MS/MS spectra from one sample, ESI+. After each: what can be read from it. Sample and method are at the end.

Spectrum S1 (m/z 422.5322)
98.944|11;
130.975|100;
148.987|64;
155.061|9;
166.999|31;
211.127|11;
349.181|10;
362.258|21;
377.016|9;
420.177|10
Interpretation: Likely inorganic or metal-containing ion. A better scan would help confirm this. Retention time: 319 s.

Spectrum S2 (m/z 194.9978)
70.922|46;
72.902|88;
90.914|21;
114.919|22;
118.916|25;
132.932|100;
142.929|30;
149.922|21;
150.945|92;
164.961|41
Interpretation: Likely inorganic or metal-containing ion. Retention time: 573 s.

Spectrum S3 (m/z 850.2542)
223.047|22 (C10H9NO5+•);
284.994|19 (C3H9O15+);
299.051|36;
355.062|100;
356.060|37 (C14H14NO10+);
357.058|23;
359.020|37;
371.092|30 (C23H15O5+);
372.092|15 (C15H18NO10+);
429.081|23 (C21H17O10+)
Interpretation: Ion formula probably C42H44NO18+. This ion alone may not settle the call. Retention time: 460 s.

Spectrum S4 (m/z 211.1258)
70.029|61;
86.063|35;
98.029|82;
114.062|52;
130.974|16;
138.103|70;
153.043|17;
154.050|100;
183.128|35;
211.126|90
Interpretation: Unassigned. Retention time: 270 s.

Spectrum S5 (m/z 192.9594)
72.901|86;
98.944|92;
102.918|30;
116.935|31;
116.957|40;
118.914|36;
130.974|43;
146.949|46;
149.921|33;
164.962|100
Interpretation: Likely inorganic or metal-containing ion. Retention time: 571 s.

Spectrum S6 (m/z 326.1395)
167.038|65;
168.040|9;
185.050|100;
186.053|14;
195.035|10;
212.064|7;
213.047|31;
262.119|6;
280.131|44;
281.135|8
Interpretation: Ion formula probably C19H20NO4+. Some main peaks are unassigned, so the spectrum may be mixed. Retention time: 279 s.

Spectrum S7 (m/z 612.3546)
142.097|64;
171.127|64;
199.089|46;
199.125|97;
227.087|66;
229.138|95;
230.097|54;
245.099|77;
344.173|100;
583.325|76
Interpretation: By mass alone: 142.097 C6H12N3O+. Retention time: 214 s.

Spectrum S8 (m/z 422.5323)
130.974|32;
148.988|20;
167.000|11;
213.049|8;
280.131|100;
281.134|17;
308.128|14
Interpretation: Likely inorganic or metal-containing ion. A better scan would help confirm this. Retention time: 272 s.

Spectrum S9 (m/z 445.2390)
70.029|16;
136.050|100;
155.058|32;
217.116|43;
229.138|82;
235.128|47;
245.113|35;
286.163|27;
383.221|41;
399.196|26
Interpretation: Reads as magnesium adduct ion (MgC17H38N2O8Na+). Retention time: 204 s.

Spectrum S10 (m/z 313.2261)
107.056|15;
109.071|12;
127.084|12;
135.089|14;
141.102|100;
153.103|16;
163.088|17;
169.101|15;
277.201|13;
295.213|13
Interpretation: By mass alone: 169.101 C13H13+, 141.102 C7H13N2O+. Retention time: 248 s.

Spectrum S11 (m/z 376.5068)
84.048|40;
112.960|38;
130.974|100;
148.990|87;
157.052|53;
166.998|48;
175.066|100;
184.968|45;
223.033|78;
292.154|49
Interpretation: Likely inorganic or metal-containing ion. A better scan would help confirm this. Retention time: 262 s.

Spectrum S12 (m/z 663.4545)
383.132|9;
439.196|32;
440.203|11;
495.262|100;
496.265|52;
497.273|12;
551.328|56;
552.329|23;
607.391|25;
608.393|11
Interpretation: Ion formula C42H64O4P+; adduct and structure open. A better scan would help confirm this. Retention time: 442 s.

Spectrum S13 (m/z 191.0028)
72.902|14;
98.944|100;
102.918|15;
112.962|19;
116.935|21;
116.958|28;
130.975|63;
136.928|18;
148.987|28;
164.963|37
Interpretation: Likely inorganic or metal-containing ion. Retention time: 573 s.

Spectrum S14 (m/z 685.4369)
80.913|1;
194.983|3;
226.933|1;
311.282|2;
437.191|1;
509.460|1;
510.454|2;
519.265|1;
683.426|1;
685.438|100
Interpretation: Ion formula C42H63NaO4P+; adduct and structure open. This ion alone may not settle the call. Retention time: 495 s.

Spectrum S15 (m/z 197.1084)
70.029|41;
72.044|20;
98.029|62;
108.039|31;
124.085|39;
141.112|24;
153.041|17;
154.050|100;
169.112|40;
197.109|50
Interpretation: Mass differences fit CO to 169.112. Retention time: 244 s.

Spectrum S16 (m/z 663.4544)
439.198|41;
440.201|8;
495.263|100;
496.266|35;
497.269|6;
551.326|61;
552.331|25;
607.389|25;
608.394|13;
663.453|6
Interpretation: Ion formula C42H64O4P+; adduct and structure open. A better scan would help confirm this. Retention time: 503 s.

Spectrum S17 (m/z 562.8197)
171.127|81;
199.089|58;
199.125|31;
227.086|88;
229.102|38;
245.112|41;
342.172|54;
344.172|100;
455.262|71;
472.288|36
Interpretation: Not annotated. Retention time: 207 s.

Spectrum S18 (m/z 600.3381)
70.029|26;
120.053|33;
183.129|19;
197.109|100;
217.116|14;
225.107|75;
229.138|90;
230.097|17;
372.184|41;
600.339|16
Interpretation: By mass alone: 70.029 C3H4NO+. Retention time: 198 s.

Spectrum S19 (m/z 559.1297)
194.983|6 (C5H4N2NaO3S+);
223.044|3;
225.042|3;
227.023|4;
263.124|4;
299.047|3;
300.051|3;
357.055|4;
360.181|3;
559.129|100 (precursor)
Interpretation: Ion formula probably C26H25ClN6NaO3S+. A better scan would help confirm this. Retention time: 373 s.
Possible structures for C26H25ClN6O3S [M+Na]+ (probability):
- N#CCCN(C1CCCC1)S(=O)(=O)c1ccc(Nc2ncc3c(n2)-c2ccc(Cl)cc2NC(=O)C3)cc1 8%
- [C-]#[N+]CCN(C1CCCC1)S(=O)(=O)c1ccc(Nc2ncc3c(n2)-c2ccc(Cl)cc2NC(=O)C3)cc1 3%
- not listed 89%

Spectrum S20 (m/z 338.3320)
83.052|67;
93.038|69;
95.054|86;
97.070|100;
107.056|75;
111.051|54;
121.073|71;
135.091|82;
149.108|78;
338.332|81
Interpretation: Unknown. Retention time: 405 s.

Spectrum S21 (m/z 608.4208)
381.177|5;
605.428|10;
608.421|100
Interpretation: Ion formula probably C31H64NO6P2+. A better scan would help confirm this. Retention time: 474 s.

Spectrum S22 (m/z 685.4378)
95.054|6;
194.983|20 (CH9O7P2+);
230.095|4;
243.116|3;
495.435|5;
509.452|9;
510.457|27;
511.458|7;
565.523|3;
685.437|100 (precursor)
Interpretation: Ion formula probably C37H67O7P2+. A better scan would help confirm this. Retention time: 427 s.

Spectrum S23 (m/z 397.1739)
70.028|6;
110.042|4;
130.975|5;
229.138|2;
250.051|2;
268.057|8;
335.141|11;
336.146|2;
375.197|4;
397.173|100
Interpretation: Ion formula probably C20H26N2NaO5+. A better scan would help confirm this. Retention time: 276 s.

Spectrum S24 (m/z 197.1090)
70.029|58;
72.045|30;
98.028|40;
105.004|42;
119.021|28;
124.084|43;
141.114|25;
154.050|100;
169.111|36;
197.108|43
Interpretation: Unassigned. Retention time: 286 s.

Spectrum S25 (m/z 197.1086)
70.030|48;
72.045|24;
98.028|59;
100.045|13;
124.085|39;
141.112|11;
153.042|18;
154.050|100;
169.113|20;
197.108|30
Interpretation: Mass differences fit CO to 169.113. Retention time: 325 s.

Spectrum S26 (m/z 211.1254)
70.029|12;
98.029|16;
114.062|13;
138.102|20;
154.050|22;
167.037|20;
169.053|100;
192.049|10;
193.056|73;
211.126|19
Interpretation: No annotation. Retention time: 240 s.

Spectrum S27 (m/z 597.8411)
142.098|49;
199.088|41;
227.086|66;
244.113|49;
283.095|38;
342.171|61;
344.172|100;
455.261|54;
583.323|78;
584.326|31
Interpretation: By mass alone: 142.098 C6H12N3O+. Retention time: 213 s.

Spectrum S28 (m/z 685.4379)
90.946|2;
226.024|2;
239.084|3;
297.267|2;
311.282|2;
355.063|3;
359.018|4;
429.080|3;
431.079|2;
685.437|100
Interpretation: Ion formula probably C42H63NaO4P+. This ion alone may not settle the call. Retention time: 531 s.

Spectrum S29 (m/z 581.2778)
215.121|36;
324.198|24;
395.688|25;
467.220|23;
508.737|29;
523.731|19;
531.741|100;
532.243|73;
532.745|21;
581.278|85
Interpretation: Not annotated. Retention time: 252 s.

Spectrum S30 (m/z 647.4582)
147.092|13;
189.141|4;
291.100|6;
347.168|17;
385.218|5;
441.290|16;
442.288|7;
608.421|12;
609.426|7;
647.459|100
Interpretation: By mass alone: 147.092 C9H11N2+. Retention time: 476 s.

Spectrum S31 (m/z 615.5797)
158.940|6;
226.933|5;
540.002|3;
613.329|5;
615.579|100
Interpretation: Likely inorganic or metal-containing ion. A better scan would help confirm this. Retention time: 544 s.

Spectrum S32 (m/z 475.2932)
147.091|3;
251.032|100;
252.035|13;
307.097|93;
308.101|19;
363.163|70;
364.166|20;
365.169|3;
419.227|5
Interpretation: Ion formula probably C26H35N8O+. This ion alone may not settle the call. Some main peaks are unassigned, so the spectrum may be mixed. Retention time: 342 s.

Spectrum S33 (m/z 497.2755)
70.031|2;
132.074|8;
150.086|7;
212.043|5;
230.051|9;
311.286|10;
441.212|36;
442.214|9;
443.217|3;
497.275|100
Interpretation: Ion formula probably C26H34N8NaO+. A better scan would help confirm this. Retention time: 342 s.

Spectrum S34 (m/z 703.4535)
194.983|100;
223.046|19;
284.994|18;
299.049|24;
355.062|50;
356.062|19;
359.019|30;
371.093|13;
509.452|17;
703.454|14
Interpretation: Ion formula probably C35H69NaO10P+. This ion alone may not settle the call. Retention time: 412 s.

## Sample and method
Organism or sample type: Staphylococcus sp.
MS platform: impact HD
Study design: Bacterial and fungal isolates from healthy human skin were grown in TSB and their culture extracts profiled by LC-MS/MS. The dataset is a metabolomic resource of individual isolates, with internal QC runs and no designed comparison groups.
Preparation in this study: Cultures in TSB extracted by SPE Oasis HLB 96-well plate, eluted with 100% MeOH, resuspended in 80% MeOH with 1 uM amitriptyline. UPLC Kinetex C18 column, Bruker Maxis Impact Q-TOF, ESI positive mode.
Sample metadata: setting: human skin isolate; extract: SPE HLB, 100% MeOH elution; medium: TSB; material: culture extract of skin isolate
Study: Human Skin Microbiome Isolates
